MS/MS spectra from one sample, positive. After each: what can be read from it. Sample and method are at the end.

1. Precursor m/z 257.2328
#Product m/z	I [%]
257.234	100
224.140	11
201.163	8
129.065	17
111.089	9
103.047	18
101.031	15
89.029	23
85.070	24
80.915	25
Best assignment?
No formula scored well. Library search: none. RT = 7.4 min

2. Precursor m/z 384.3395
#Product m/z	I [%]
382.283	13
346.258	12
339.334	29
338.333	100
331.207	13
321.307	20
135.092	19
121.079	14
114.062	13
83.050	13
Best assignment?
Losses from the precursor: CH2O2 to 338.333. No formula scored well. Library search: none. RT = 7.6 min

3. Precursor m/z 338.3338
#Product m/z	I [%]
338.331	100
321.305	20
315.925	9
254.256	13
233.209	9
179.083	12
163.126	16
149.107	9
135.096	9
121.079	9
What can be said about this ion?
Losses from the precursor: NH3 to 321.305. No formula scored well. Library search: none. RT = 7.6 min

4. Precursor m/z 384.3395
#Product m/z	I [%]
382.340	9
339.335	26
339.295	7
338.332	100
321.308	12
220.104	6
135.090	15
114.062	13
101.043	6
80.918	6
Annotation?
Losses from the precursor: CH2O2 to 338.332. No formula scored well. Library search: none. RT = 7.6 min

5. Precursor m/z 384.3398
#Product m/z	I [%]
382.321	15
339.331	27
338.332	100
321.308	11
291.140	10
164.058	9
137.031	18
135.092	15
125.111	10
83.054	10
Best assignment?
Losses from the precursor: CH2O2 to 338.332. No formula scored well. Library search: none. RT = 7.6 min

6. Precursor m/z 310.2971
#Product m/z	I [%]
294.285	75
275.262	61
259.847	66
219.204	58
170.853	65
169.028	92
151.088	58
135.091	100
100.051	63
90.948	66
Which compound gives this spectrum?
No formula scored well. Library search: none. RT = 7.6 min

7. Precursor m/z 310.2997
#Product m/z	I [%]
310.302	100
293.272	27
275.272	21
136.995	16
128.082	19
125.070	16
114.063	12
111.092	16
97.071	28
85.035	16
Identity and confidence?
Losses from the precursor: NH3 to 293.272. No formula scored well. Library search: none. RT = 7.7 min

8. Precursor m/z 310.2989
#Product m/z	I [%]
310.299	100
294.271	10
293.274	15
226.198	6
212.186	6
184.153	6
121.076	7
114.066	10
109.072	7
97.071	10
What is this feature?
No formula scored well. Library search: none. RT = 7.7 min

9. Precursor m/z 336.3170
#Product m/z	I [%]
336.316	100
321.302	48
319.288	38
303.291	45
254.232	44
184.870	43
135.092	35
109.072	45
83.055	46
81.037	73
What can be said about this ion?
Losses from the precursor: NH3 to 319.288. No formula scored well. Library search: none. RT = 7.8 min

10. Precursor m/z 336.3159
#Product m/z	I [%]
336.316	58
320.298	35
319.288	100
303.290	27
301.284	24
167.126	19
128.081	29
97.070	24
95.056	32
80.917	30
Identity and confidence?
Losses from the precursor: NH3 to 319.288. No formula scored well. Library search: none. RT = 7.8 min

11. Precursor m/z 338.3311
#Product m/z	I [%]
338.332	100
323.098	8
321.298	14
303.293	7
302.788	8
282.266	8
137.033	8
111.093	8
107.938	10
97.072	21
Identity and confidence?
Losses from the precursor: H2O + NH3 to 303.293, C4H8 to 282.266. No formula scored well. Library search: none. RT = 8.1 min

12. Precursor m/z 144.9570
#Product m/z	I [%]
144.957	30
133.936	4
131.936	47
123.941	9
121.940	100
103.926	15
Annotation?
Reads as inorganic or metal-containing ion. (p = 0.80). RT = 8.1 min

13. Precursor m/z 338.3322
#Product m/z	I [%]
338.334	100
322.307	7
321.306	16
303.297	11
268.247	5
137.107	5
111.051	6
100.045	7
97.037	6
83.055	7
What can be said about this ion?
No formula scored well. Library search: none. RT = 8.2 min

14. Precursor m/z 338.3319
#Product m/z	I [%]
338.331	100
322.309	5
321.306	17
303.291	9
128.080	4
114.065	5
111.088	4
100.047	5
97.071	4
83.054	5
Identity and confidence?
No formula scored well. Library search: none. RT = 8.2 min

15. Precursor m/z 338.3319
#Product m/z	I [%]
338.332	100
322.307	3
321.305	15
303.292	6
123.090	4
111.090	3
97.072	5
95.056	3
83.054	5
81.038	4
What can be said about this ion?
Losses from the precursor: NH3 to 321.305. No formula scored well. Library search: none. RT = 8.2 min

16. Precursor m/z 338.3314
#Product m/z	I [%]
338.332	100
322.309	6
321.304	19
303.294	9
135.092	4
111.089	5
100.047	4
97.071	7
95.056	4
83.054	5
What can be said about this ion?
Losses from the precursor: NH3 to 321.304, H2O + NH3 to 303.294. No formula scored well. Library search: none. RT = 8.2 min

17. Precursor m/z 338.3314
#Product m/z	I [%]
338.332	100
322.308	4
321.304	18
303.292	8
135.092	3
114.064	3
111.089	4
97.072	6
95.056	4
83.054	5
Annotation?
Losses from the precursor: NH3 to 321.304, H2O + NH3 to 303.292. No formula scored well. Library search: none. RT = 8.3 min

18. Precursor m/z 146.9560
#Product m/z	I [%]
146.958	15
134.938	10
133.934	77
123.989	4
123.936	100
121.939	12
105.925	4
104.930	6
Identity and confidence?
Reads as inorganic or metal-containing ion. (p = 0.80). RT = 8.3 min

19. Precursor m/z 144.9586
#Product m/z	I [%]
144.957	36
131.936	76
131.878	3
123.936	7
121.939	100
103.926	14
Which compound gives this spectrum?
Reads as inorganic or metal-containing ion. (p = 0.80). RT = 8.3 min

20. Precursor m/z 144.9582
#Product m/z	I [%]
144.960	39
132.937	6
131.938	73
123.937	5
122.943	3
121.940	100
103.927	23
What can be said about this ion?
Reads as inorganic or metal-containing ion. (p = 0.80). RT = 8.3 min

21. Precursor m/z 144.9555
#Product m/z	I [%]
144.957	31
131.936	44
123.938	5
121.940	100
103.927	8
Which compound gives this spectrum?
Reads as inorganic or metal-containing ion. (p = 0.80). RT = 8.4 min

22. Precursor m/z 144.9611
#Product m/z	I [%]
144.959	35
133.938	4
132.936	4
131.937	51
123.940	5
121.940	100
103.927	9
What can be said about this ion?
Reads as inorganic or metal-containing ion. (p = 0.80). RT = 8.4 min

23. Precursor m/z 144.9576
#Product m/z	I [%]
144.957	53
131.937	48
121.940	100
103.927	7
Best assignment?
Reads as inorganic or metal-containing ion. (p = 0.80). RT = 8.4 min

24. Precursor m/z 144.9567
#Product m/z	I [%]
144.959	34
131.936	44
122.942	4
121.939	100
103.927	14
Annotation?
Reads as inorganic or metal-containing ion. (p = 0.80). RT = 8.4 min

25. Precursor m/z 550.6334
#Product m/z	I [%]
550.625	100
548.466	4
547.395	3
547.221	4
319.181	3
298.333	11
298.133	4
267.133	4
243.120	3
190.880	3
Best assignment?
Ion formula probably C38H80N+. A better scan would help confirm this. RT = 8.5 min

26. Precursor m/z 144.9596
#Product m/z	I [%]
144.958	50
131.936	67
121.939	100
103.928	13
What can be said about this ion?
Reads as inorganic or metal-containing ion. (p = 0.80). RT = 8.5 min

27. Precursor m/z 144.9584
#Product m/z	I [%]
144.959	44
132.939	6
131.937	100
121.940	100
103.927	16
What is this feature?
Reads as inorganic or metal-containing ion. (p = 0.80). RT = 8.5 min

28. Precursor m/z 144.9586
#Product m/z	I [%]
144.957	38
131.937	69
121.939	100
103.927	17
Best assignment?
Reads as inorganic or metal-containing ion. (p = 0.80). RT = 8.5 min

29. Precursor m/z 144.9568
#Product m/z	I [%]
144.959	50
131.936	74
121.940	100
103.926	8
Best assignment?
Reads as inorganic or metal-containing ion. (p = 0.80). RT = 8.6 min

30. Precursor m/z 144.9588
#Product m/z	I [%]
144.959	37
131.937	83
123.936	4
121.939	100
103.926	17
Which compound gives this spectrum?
Reads as inorganic or metal-containing ion. (p = 0.80). RT = 8.6 min

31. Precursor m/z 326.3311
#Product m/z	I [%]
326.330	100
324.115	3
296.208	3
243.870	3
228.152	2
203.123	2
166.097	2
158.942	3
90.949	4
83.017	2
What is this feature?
No formula scored well. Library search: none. RT = 8.6 min

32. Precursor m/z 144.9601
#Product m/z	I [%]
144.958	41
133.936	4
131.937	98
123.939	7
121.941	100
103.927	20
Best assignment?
Reads as inorganic or metal-containing ion. (p = 0.80). RT = 8.6 min

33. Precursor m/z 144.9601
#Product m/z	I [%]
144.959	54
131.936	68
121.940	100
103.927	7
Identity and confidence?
Reads as inorganic or metal-containing ion. (p = 0.80). RT = 8.7 min

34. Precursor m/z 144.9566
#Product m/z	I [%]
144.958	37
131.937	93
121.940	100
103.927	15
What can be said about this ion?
Reads as inorganic or metal-containing ion. (p = 0.80). RT = 8.7 min

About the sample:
Instrument: maXis
Run type: blank
Data set: 20200205 FecalKit LCMS Evaluation
